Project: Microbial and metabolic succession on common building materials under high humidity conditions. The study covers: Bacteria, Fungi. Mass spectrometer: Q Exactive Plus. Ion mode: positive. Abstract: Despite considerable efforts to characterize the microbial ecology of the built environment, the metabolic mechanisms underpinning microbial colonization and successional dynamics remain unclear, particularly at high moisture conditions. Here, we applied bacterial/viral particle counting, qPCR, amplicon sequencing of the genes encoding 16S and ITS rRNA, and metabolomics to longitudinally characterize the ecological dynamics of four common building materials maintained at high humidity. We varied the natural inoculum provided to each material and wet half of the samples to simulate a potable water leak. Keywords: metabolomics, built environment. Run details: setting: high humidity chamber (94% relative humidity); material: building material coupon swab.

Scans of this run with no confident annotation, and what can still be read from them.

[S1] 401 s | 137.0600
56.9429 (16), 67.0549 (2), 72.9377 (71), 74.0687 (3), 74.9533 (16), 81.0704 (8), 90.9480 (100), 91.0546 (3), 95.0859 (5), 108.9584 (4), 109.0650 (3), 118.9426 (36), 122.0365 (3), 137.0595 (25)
Reads as inorganic or metal-containing ion. Possibly formed in the source.

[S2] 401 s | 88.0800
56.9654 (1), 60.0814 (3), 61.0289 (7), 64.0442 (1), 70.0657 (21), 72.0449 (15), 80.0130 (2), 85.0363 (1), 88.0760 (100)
Formula: undetermined. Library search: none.

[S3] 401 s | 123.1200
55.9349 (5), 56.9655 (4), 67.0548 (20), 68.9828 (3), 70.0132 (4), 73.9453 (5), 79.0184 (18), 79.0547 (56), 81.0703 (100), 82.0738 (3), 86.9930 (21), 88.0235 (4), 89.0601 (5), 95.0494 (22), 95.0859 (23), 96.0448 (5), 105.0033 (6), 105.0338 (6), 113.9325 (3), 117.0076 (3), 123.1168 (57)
Formula: undetermined. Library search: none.

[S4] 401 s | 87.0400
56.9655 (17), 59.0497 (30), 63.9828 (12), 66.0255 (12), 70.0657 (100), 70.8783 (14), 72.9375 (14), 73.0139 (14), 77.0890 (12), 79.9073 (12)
Formula: undetermined. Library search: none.

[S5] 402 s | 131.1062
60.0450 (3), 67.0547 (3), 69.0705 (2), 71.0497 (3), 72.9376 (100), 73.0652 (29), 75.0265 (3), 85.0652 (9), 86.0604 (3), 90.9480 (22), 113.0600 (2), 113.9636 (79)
Ion C7H15O2+, likely [M+H]+ of C7H14O2; structure open. Some main peaks are unassigned, so the spectrum may be mixed.

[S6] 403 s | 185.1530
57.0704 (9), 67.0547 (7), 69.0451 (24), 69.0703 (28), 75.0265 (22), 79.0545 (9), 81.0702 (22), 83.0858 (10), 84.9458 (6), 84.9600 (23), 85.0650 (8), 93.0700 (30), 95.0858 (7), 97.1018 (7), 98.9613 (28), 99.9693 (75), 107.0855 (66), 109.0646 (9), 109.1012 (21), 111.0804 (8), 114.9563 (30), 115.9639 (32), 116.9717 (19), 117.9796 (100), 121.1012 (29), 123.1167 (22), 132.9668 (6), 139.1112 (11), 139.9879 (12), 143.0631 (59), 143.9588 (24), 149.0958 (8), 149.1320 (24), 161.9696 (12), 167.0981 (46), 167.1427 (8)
Ion C11H21O2+, likely [M+H]+ of C11H20O2; structure open. Some main peaks are unassigned, so the spectrum may be mixed.

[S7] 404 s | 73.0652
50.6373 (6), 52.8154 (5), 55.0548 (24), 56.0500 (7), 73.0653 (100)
Ion C4H9O+, likely [M+H]+ of C4H8O; structure open. Class: Organooxygen compounds.
Chance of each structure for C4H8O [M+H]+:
  2-methylpropanal, CC(C)C=O (0.12)
  Butanone, CCC(C)=O (0.12)
  Butanal, CCCC=O (0.12)
  something else (0.64)
Annotated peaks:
  55.0548 C4H7+ loss of H2O
  73.0653 C4H9O+ (precursor)

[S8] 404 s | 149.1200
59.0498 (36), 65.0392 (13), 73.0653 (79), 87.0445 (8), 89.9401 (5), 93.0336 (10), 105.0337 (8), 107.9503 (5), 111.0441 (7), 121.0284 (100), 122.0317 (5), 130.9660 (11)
Formula: undetermined. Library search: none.

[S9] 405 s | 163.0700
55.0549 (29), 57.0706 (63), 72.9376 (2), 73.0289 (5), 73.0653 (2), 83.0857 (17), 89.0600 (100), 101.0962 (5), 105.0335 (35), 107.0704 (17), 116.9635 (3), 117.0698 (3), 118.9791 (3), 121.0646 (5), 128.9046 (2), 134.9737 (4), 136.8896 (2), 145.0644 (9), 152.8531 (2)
Low-mass fragments fit 107.0704 C4H11O3+, 89.0600 C4H9O2+, 73.0289 C3H5O2+. Commonly read as 89.0600 (polyethylene glycol unit), though other structures fit. Formula: undetermined. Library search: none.

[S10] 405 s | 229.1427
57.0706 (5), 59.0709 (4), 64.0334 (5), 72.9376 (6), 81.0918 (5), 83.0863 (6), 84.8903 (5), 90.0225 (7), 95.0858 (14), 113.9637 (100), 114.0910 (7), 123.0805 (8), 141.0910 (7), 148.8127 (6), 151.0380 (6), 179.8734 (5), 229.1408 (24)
Best ion formula, uncertain: C12H21O4+. Another ion of the same compound would help confirm this. Some main peaks are unassigned, so the spectrum may be mixed.

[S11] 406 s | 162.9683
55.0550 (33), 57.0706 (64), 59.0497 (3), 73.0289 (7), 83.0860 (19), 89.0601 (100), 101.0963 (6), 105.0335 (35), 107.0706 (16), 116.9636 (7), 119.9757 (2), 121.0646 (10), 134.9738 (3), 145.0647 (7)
Formula: undetermined. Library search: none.

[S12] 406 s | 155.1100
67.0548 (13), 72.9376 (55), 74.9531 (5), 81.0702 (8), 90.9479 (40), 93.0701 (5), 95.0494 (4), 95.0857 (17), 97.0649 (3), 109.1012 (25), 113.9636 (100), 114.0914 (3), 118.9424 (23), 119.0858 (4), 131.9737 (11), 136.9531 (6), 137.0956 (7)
Formula: undetermined. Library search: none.

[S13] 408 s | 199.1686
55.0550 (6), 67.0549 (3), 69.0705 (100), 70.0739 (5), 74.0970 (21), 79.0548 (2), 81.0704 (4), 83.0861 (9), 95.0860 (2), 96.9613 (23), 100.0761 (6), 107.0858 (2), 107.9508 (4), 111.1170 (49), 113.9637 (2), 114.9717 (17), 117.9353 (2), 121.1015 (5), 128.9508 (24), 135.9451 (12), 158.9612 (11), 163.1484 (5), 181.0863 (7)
Ion C12H23O2+, likely [M+H]+ of C12H22O2; structure open.
Annotated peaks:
  55.0550 C4H7+ loss of C8H16O2
  69.0705 C5H9+ loss of C7H14O2
  81.0704 C6H9+ loss of C6H14O2
  83.0861 C6H11+ loss of C6H12O2
  111.1170 C8H15+ loss of C4H8O2
  121.1015 C9H13+ loss of C3H10O2
  163.1484 C12H19+ loss of 2 H2O

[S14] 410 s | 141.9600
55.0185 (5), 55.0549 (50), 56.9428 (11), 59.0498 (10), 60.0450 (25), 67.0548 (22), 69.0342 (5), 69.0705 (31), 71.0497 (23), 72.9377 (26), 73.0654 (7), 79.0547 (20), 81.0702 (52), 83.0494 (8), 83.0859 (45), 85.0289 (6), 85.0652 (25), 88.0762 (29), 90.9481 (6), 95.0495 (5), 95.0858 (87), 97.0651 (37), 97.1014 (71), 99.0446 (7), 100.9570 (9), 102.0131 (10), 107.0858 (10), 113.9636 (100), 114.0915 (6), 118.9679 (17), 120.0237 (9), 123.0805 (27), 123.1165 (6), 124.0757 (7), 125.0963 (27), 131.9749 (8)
Formula: undetermined. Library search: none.

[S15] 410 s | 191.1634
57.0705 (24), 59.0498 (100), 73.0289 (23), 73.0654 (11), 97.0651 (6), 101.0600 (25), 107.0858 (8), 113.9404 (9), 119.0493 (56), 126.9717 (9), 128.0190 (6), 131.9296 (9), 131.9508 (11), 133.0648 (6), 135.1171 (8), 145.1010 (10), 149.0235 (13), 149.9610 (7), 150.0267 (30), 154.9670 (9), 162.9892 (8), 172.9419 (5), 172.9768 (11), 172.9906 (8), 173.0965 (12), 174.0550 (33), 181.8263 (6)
Ion C10H23O3+, likely [M+H]+ of C10H22O3; structure open. Class: Organooxygen compounds.
Chance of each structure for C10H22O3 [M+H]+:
  1-(1-butoxypropan-2-yloxy)propan-2-ol, CCCCOCC(C)OCC(C)O (0.20)
  2-(2-butoxypropoxy)propan-1-ol, CCCCOC(C)COC(C)CO (0.03)
  something else (0.77)
Annotated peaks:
  57.0705 C4H9+ loss of C6H14O3
  59.0498 C3H7O+ loss of C7H16O2
  73.0289 C3H5O2+ loss of C7H18O
  73.0654 C4H9O+ loss of C6H14O2
  97.0651 C6H9O+ loss of C4H14O2
  101.0600 C5H9O2+ loss of C5H14O
  107.0858 C8H11+ loss of C2H12O3

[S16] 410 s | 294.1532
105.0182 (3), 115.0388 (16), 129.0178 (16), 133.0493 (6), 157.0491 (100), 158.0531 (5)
[M+NH4]+ of C12H20O7, probably Triethyl citrate, CCOC(=O)CC(O)(CC(=O)OCC)C(=O)OCC. Class: Carboxylic acids and derivatives.
Chance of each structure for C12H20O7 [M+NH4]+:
  Triethyl citrate, CCOC(=O)CC(O)(CC(=O)OCC)C(=O)OCC (0.88)
  something else (0.12)
Annotated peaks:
  115.0388 C5H7O3+ loss of C7H17NO4
  129.0178 C5H5O4+ loss of C7H19NO3
  133.0493 C5H9O4+ loss of C7H15NO3
  157.0491 C7H9O4+ loss of C5H15NO3
